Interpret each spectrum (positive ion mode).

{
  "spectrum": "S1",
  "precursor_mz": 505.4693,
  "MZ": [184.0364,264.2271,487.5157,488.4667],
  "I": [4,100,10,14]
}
Tentative composition C30H62N2NaO2+. Another ion of the same compound would help confirm this. Some main peaks are unassigned, so the spectrum may be mixed. Retention 20.3 min.

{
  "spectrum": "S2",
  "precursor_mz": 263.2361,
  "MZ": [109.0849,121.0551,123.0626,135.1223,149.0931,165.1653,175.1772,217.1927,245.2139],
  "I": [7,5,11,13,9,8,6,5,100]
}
The ion is C18H31O+. A better scan would help confirm this. Some main peaks are unassigned, so the spectrum may be mixed. Retention 20.4 min.

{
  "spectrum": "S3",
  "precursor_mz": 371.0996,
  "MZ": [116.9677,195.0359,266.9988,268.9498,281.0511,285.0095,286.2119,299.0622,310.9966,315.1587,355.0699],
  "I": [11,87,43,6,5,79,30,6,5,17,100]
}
Likely siloxane background ion. Confidence 0.95. Retention 20.5 min.

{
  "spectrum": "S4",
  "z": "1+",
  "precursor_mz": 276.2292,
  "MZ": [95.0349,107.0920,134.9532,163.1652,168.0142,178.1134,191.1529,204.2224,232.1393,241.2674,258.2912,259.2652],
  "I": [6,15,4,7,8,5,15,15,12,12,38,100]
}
The ion is C16H31NNaO+. Another ion of the same compound would help confirm this. Some main peaks are unassigned, so the spectrum may be mixed. Retention 20.6 min.

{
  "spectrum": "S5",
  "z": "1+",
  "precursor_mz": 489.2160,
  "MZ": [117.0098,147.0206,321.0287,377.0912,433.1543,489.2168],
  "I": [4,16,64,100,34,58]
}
Precursor loses C4H8 to 433.1543. Tentative formulas, best first: C23H39O7P2+ (score 0.37, explains 100%); C28H35NaO4P+ (score 0.09, explains 100%). Retention 20.7 min.

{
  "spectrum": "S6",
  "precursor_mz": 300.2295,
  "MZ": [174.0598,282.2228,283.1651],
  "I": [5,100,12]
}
The ion is C18H31NNaO+. Another ion of the same compound would help confirm this. Retention 20.7 min.

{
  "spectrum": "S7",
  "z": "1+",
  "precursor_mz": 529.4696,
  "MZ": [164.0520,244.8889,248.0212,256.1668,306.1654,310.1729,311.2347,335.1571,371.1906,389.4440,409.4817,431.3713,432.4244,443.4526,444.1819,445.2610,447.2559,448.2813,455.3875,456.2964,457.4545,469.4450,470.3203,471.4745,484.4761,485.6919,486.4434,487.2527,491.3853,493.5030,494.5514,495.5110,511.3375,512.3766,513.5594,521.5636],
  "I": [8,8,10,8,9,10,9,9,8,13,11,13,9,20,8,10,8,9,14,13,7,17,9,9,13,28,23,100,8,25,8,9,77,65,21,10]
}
Tentative composition C32H62N2NaO2+. Another ion of the same compound would help confirm this. Some main peaks are unassigned, so the spectrum may be mixed. Retention 20.8 min.

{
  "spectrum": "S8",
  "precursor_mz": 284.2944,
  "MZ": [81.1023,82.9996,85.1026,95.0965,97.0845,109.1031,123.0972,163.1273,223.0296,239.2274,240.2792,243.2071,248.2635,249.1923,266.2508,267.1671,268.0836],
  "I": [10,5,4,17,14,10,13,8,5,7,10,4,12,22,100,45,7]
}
Tentative composition C18H38NO+. Some main peaks are unassigned, so the spectrum may be mixed. Retention 20.8 min.

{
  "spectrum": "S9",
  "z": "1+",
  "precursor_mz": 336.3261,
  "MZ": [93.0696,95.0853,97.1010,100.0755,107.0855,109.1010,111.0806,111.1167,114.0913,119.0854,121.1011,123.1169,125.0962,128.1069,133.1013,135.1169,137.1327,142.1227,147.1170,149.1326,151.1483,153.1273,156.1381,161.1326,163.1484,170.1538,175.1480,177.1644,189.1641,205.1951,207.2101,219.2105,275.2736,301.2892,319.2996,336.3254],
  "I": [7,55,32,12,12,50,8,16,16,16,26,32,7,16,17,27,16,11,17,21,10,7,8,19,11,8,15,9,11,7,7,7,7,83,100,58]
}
A weak lead: FA 22:2 amide, C22H41NO, [M+H]+. Confidence 0.80. Retention 20.8 min.
Peak formulas, by exact mass: 93.0696 = C7H9+; 95.0853 = C7H11+; 97.1010 = C7H13+; 100.0755 = C5H10NO+; 107.0855 = C8H11+; 109.1010 = C8H13+; 111.0806 = C7H11O+; 111.1167 = C8H15+; 114.0913 = C6H12NO+; 119.0854 = C9H11+; 121.1011 = C9H13+; 123.1169 = C9H15+; 125.0962 = C8H13O+; 128.1069 = C7H14NO+; 133.1013 = C10H13+; 135.1169 = C10H15+; 137.1327 = C10H17+; 142.1227 = C8H16NO+; 147.1170 = C11H15+; 149.1326 = C11H17+; 151.1483 = C11H19+; 153.1273 = C10H17O+; 156.1381 = C9H18NO+; 161.1326 = C12H17+; 163.1484 = C12H19+; 170.1538 = C10H20NO+; 175.1480 = C13H19+; 177.1644 = C13H21+; 205.1951 = C15H25+; 207.2101 = C15H27+; 219.2105 = C16H27+; 275.2736 = C20H35+ (loss of C2H7NO); 301.2892 = C22H37+ (loss of H2O + NH3); 319.2996 = C22H39O+ (loss of NH3); 336.3254 = precursor

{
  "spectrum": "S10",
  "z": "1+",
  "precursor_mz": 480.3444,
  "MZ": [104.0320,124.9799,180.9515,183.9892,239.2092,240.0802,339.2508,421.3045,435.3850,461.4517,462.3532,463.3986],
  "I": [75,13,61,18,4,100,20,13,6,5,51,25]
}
Tentative composition C24H51NO6P+. A better scan would help confirm this. Retention 20.9 min.

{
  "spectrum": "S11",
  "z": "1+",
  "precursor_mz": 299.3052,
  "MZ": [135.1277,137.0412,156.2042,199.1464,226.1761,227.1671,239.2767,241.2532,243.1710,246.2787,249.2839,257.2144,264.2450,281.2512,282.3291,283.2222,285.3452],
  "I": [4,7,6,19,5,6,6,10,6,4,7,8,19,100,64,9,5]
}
Tentative composition C18H39N2O+. A better scan would help confirm this. Some main peaks are unassigned, so the spectrum may be mixed. Retention 21.0 min.

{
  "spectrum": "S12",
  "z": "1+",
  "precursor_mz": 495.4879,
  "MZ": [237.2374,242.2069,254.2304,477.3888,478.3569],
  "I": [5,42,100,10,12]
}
Tentative composition C31H63N2O2+. A better scan would help confirm this. Some main peaks are unassigned, so the spectrum may be mixed. Retention 21.1 min.

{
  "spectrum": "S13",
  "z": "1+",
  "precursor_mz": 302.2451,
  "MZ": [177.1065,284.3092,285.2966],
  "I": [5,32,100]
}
The ion is C18H33NNaO+. Another ion of the same compound would help confirm this. Retention 21.1 min.

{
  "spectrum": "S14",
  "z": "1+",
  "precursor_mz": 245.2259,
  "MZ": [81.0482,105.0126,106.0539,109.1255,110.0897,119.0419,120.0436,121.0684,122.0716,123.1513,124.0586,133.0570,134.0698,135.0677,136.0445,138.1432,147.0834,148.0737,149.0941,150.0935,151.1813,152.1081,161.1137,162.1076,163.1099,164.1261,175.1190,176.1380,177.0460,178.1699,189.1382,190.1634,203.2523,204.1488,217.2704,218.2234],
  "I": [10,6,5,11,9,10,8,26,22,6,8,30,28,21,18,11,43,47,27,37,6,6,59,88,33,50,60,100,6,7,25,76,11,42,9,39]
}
Tentative composition C18H29+. Another ion of the same compound would help confirm this. Some main peaks are unassigned, so the spectrum may be mixed. Retention 21.2 min.

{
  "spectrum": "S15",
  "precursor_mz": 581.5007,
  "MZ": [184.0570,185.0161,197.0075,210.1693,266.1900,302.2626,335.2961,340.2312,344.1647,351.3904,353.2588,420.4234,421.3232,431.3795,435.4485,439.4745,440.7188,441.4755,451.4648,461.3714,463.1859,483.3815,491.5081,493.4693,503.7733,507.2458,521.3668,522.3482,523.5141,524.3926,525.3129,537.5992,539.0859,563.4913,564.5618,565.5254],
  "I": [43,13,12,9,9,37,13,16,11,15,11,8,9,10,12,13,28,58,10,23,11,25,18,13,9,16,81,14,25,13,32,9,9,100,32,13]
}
Tentative composition C36H66N2NaO2+. Another ion of the same compound would help confirm this. Retention 21.2 min.

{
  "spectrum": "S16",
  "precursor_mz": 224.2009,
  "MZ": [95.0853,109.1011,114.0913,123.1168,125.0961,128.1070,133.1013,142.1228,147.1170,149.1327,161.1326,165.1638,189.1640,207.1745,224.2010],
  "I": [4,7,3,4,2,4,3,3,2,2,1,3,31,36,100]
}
A weak lead: FA 14:2 amide, C14H25NO, [M+H]+. Confidence 0.75. Retention 21.2 min.
Peak formulas, by exact mass: 95.0853 = C7H11+; 109.1011 = C8H13+; 114.0913 = C6H12NO+; 123.1168 = C9H15+; 125.0961 = C8H13O+ (loss of C6H13N); 128.1070 = C7H14NO+ (loss of C7H12); 142.1228 = C8H16NO+ (loss of C6H10); 147.1170 = C11H15+ (loss of C3H11NO); 149.1327 = C11H17+ (loss of C3H9NO); 161.1326 = C12H17+ (loss of C2H9NO); 165.1638 = C12H21+ (loss of C2H5NO); 189.1640 = C14H21+ (loss of H2O + NH3); 207.1745 = C14H23O+ (loss of NH3); 224.2010 = precursor

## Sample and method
Organism: Homo sapiens
Instrument: LTQ Orbitrap Velos
Method: lipidomics, positive mode
Material: Calu-3 2B4 cells
Treatment: MERS-CoV expressing RFP infection
Time: 12 hours
Dataset: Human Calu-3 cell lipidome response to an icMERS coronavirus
